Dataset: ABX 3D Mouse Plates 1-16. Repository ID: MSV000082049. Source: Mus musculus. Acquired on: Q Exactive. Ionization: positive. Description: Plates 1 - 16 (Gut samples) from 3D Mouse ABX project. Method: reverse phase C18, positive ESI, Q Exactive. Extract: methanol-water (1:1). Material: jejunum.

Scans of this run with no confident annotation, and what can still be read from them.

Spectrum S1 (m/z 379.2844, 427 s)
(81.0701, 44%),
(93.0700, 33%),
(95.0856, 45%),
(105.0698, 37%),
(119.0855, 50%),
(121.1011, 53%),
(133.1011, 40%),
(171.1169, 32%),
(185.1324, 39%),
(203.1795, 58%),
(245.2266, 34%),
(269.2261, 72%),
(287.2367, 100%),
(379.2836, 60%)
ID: Likely formula C23H38O4 ([M+H]+, ion C23H39O4+). Likely class: Glycerolipids.

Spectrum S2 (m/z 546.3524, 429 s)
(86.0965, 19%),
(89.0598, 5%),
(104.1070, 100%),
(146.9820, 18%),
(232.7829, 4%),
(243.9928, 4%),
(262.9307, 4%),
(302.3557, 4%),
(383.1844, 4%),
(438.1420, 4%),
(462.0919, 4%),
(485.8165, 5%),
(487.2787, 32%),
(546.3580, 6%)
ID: Losses from the precursor: C3H9N to 487.2787. Tentatively the lipid LPC 18:0 (C26H54NO7P, [M+Na]+).

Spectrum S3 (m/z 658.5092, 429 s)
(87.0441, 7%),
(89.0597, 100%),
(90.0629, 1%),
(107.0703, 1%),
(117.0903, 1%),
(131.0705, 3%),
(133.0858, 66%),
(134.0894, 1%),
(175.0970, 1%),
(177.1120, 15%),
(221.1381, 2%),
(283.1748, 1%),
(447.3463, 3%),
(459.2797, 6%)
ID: Likely formula C33H68O11 ([M+NH4]+, ion C33H72NO11+). Likely class: Organooxygen compounds.
Chance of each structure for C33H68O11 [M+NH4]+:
C13-Alcohol-10-ethoxylate, CCCCCCCCCCCCCOCCOCCOCCOCCOCCOCCOCCOCCOCCOCCO 0.23
CCCCCCCCCCCC(C)OCCOCCOCCOCCOCCOCCOCCOCCOCCOCCO 0.20
CC(C)CCCCCCCCCCOCCOCCOCCOCCOCCOCCOCCOCCOCCOCCO 0.05
not listed 0.52

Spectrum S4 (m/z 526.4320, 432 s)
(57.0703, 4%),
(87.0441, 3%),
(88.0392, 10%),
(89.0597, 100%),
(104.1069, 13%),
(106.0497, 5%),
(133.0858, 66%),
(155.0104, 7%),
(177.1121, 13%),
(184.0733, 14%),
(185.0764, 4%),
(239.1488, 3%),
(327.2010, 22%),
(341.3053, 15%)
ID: Likely formula C27H56O8 ([M+NH4]+, ion C27H60NO8+).
Chance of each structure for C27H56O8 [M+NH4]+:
CCCCCCCCCCCCCOCCOCCOCCOCCOCCOCCOCCO 0.22
CCCCCCCCCCCC(C)OCCOCCOCCOCCOCCOCCOCCO (in silico) 0.06
CC(C)CCCCCCCCCCOCCOCCOCCOCCOCCOCCOCCO 0.04
not listed 0.68

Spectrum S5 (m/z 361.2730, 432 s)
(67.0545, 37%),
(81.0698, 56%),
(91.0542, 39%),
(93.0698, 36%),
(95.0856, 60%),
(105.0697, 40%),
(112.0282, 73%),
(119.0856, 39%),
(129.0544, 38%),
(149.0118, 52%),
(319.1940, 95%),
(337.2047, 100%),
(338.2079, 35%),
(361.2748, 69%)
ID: Ion formula C23H37O3+; adduct and structure open.

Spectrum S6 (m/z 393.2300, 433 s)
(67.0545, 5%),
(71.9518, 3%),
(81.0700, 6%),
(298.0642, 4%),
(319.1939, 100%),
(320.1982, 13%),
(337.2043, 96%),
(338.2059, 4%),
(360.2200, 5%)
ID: By mass alone: 81.0700 C6H9+, 67.0545 C5H7+. Ranked ion formulas (unconfirmed): C22H34ClN2O2+ (score 0.12, explains 68%). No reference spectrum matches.

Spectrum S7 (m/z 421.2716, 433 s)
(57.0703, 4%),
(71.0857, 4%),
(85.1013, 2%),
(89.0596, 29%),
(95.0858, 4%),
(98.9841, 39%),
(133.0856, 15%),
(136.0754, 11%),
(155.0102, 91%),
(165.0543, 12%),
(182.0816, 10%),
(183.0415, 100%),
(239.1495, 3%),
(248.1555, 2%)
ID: Tentative composition C21H42O6P+. Another ion of the same compound would help confirm this.

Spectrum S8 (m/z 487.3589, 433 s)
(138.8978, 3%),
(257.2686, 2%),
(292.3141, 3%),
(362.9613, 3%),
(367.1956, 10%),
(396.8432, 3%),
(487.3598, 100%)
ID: Ion formula C25H52NaO7+; adduct and structure open. Another ion of the same compound would help confirm this.

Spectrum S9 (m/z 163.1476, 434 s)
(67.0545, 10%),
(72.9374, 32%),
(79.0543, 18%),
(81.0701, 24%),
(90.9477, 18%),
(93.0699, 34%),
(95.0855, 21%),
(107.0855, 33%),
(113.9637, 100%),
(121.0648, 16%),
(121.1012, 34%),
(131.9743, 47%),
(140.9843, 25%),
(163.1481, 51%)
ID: Losses from the precursor: C3H6 to 121.1012, C4H8 to 107.0855, C5H8 to 95.0855. Tentative composition C12H19+. Much of the strong signal is not assigned to this ion.

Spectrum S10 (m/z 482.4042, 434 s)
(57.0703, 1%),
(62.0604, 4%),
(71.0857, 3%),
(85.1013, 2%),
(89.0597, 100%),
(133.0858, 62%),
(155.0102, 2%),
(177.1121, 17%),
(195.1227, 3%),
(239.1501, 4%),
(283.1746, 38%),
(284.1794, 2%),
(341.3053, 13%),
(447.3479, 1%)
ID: Likely formula C25H52O7 ([M+NH4]+, ion C25H56NO7+). Likely class: Organooxygen compounds.
Chance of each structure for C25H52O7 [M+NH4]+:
CCCCCCCCCCCCCOCCOCCOCCOCCOCCOCCO 0.27
CCCCCCCCCCCC(C)OCCOCCOCCOCCOCCOCCO (in silico) 0.08
not listed 0.65

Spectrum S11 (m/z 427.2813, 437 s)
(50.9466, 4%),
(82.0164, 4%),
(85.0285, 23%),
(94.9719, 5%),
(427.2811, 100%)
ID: Tentatively the lipid MG 22:5 (C25H40O4, [M+Na]+). Another ion of the same compound would help confirm this.

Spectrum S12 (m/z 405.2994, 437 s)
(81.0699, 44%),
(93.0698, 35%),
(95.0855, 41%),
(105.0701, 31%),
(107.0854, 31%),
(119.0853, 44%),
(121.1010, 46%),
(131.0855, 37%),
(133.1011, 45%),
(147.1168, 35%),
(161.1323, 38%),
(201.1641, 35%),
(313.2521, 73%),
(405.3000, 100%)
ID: Likely formula C25H40O4 ([M+H]+, ion C25H41O4+). Likely class: Glycerolipids.

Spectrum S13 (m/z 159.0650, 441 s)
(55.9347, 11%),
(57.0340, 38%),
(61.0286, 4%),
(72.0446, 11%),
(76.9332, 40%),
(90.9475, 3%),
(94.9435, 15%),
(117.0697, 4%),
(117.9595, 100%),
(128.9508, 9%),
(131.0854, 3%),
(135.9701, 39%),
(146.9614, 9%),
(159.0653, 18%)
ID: Likely formula C7H10O4 ([M+H]+, ion C7H11O4+).

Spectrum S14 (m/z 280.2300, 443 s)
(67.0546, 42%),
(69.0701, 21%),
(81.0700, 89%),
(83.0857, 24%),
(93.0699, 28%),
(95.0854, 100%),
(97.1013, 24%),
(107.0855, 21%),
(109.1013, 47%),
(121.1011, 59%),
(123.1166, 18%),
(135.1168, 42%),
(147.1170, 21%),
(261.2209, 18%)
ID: By mass alone: 69.0701 C5H9+, 67.0546 C5H7+. No formula scored well. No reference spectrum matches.

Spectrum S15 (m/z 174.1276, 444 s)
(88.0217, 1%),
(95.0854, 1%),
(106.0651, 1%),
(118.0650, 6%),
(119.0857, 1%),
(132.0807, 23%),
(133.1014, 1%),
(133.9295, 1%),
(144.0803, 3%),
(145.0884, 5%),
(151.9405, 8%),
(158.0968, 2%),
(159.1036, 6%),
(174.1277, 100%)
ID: Losses from the precursor: C3H6 to 132.0807, C4H8 to 118.0650. Likely 2,2,4-Trimethyl-1,2-dihydroquinoline, CC1=CC(C)(C)Nc2ccccc21 or a close isomer (C12H15N, [M+H]+). Likely class: Quinolines and derivatives.
Chance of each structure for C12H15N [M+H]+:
2,2,4-Trimethyl-1,2-dihydroquinoline, CC1=CC(C)(C)Nc2ccccc21 0.42
not listed 0.58
